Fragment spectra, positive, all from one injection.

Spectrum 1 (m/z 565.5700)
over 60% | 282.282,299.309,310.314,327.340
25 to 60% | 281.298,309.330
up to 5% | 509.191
[M+H]+ of C36H72N2O2; probably N-[2-(hexadecanoylamino)ethyl]octadecanamide, CCCCCCCCCCCCCCCCCC(=O)NCCNC(=O)CCCCCCCCCCCCCCC or a near isomer. Likely class: Fatty Acyls. Estimated probability 0.73. Elutes at 72.0 min.
Ranked candidates for C36H72N2O2 [M+H]+: N-[2-(hexadecanoylamino)ethyl]octadecanamide, CCCCCCCCCCCCCCCCCC(=O)NCCNC(=O)CCCCCCCCCCCCCCC: 0.73; something else: 0.27
Annotated peaks: 281.298: C18H37N2+; 282.282: C18H36NO+; 299.309: C18H39N2O+; 309.330: C20H41N2+; 310.314: C20H40NO+; 327.340: C20H43N2O+

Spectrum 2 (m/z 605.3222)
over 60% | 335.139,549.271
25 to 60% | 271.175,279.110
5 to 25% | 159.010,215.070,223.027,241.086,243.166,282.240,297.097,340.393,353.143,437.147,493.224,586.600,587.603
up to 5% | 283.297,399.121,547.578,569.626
Likely Bis (2,4-di-tert-butylphenyl) pentaerythritol diphosphite, CC(C)(C)c1ccc(OP2OCC3(CO2)COP(Oc2ccc(C(C)(C)C)cc2C(C)(C)C)OC3)c(C(C)(C)C)c1 (C33H50O6P2, [M+H]+). Likely class: Benzene and substituted derivatives. A better scan would help confirm this. Estimated probability 0.73. Elutes at 72.1 min.
Ranked candidates for C33H50O6P2 [M+H]+: Bis (2,4-di-tert-butylphenyl) pentaerythritol diphosphite, CC(C)(C)c1ccc(OP2OCC3(CO2)COP(Oc2ccc(C(C)(C)C)cc2C(C)(C)C)OC3)c(C(C)(C)C)c1: 0.73; something else: 0.27

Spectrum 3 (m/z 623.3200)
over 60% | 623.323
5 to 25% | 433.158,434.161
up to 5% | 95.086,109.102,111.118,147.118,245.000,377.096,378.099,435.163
Tentative composition C33H51O7P2+. What was isolated is the M+2 isotope of that ion. Estimated probability 0.65. Elutes at 72.1 min.

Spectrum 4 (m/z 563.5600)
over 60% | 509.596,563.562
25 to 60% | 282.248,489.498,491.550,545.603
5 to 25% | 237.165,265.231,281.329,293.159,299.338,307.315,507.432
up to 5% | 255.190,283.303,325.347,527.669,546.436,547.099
Tentative composition C36H71N2O2+. A better scan would help confirm this. Elutes at 72.2 min.

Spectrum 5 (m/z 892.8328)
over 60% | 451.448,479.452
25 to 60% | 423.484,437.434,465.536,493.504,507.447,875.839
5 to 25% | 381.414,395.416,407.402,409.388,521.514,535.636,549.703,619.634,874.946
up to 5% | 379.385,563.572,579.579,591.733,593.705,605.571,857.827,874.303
Tentative composition C56H110NO6+. Estimated probability 0.75. Elutes at 72.3 min.
Annotated peaks: 381.414: C26H53O+; 409.388: C30H49+; 479.452: C31H59O3+; 493.504: C33H65O2+; 507.447: C32H59O4+

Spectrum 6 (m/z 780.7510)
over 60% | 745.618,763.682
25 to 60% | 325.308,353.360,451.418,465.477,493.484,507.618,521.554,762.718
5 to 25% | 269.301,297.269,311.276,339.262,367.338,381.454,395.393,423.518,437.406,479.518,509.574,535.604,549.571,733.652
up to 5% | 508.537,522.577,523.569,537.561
Tentative composition C49H98NO5+. A better scan would help confirm this. Elutes at 72.4 min.

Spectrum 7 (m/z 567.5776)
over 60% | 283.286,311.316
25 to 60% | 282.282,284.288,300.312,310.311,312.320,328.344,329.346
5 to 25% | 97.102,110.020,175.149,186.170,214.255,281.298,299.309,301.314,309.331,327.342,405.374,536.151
Tentative composition C36H73N2O2+. What was isolated is the M+2 isotope of that ion. Estimated probability 0.59. Elutes at 72.4 min.

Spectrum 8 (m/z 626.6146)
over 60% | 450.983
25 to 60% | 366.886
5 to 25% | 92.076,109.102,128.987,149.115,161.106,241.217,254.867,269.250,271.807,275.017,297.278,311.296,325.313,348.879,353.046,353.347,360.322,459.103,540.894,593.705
Likely inorganic or metal-containing ion. A better scan would help confirm this. Estimated probability 0.72. Elutes at 72.4 min.

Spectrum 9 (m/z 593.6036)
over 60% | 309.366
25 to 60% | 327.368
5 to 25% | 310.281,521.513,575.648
Ion formula C38H77N2O2+; adduct and structure open. A better scan would help confirm this. Some main peaks are unassigned, so the spectrum may be mixed. Elutes at 72.7 min.

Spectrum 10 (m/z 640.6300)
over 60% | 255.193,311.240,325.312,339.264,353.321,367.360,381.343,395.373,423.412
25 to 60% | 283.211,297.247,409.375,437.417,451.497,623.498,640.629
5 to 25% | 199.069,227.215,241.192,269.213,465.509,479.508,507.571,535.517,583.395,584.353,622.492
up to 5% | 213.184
Tentative composition C40H82NO4+. A better scan would help confirm this. Some main peaks are unassigned, so the spectrum may be mixed. Elutes at 72.8 min.

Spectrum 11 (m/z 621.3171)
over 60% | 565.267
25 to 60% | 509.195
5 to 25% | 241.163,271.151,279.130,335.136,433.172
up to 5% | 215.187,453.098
Ion formula C33H51O7P2+; adduct and structure open. A better scan would help confirm this. Elutes at 72.9 min.

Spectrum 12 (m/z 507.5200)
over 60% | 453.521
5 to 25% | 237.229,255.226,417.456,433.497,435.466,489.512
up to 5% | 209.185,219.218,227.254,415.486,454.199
Tentative composition C34H67O2+. A better scan would help confirm this. Some main peaks are unassigned, so the spectrum may be mixed. Elutes at 72.9 min.

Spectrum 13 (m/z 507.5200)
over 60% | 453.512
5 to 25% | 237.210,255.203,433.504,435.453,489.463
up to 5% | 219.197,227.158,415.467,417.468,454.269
Tentative composition C34H67O2+. A better scan would help confirm this. Estimated probability 0.72. Elutes at 72.9 min.
Annotated peaks: 453.512: C31H65O+ loss of C3H2O

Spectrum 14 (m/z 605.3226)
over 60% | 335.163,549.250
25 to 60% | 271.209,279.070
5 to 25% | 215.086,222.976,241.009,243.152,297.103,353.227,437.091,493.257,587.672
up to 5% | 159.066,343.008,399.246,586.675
Ion formula C33H51O6P2+; adduct and structure open. A better scan would help confirm this. Elutes at 73.2 min.

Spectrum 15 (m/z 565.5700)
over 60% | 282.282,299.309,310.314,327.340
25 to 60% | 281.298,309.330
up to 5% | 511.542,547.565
[M+H]+ of C36H72N2O2; probably N-[2-(hexadecanoylamino)ethyl]octadecanamide, CCCCCCCCCCCCCCCCCC(=O)NCCNC(=O)CCCCCCCCCCCCCCC or a near isomer. Estimated probability 0.72. Elutes at 73.2 min.
Ranked candidates for C36H72N2O2 [M+H]+: N-[2-(hexadecanoylamino)ethyl]octadecanamide, CCCCCCCCCCCCCCCCCC(=O)NCCNC(=O)CCCCCCCCCCCCCCC: 0.72; something else: 0.28
Annotated peaks: 281.298: C18H37N2+; 282.282: C18H36NO+; 299.309: C18H39N2O+; 309.330: C20H41N2+; 310.314: C20H40NO+; 327.340: C20H43N2O+

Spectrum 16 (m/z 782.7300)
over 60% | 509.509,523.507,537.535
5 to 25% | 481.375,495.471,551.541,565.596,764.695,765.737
Ion formula C48H96NO6+; adduct and structure open. A better scan would help confirm this. Estimated probability 0.94. Elutes at 73.8 min.
Annotated peaks: 537.535: C35H69O3+; 551.541: C36H71O3+; 565.596: C38H77O2+

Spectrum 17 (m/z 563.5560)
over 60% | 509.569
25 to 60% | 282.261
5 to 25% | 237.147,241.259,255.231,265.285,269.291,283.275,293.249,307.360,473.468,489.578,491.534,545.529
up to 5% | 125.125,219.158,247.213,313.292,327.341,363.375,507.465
Tentative composition C36H71N2O2+. A better scan would help confirm this. Elutes at 74.3 min.

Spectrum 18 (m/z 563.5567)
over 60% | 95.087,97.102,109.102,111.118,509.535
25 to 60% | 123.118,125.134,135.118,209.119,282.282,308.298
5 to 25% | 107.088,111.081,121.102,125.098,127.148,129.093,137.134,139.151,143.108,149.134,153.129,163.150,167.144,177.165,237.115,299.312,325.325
Ion C36H71N2O2+, likely [M+H]+ of C36H70N2O2; structure open. Estimated probability 0.79. Elutes at 75.4 min.
Annotated peaks: 95.087: C7H11+; 97.102: C7H13+; 107.088: C8H11+; 109.102: C8H13+; 111.081: C7H11O+; 111.118: C8H15+; 121.102: C9H13+; 123.118: C9H15+; 125.098: C8H13O+; 125.134: C9H17+; 127.148: C9H19+; 129.093: C7H13O2+; 135.118: C10H15+; 137.134: C10H17+; 139.151: C10H19+; 143.108: C8H15O2+; 149.134: C11H17+; 153.129: C10H17O+; 163.150: C12H19+; 167.144: C11H19O+; 177.165: C13H21+; 282.282: C18H36NO+; 299.312: C18H39N2O+; 308.298: C20H38NO+; 325.325: C20H41N2O+; 509.535: C34H69O2+ loss of C2H2N2

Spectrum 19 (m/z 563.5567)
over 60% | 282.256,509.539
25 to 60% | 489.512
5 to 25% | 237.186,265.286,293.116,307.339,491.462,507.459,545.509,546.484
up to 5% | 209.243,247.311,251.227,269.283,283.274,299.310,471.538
Ion C36H71N2O2+, likely [M+H]+ of C36H70N2O2; structure open. A better scan would help confirm this. Estimated probability 0.75. Elutes at 75.4 min.
Annotated peaks: 237.186: C15H25O2+; 307.339: C22H43+; 489.512: C34H65O+ loss of C2H6N2O; 491.462: C31H59N2O2+ loss of C5H12; 509.539: C34H69O2+ loss of C2H2N2

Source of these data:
Organism or sample type: Mus musculus
Instrument: LTQ Orbitrap Velos
Preparation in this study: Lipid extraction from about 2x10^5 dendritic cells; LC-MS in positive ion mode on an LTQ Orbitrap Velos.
Time: 0 h
Treatment: untreated
Material: dendritic cells
Method: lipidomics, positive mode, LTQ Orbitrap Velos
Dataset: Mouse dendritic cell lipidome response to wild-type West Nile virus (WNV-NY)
Tags: omics, proteomics, West Nile virus
MassIVE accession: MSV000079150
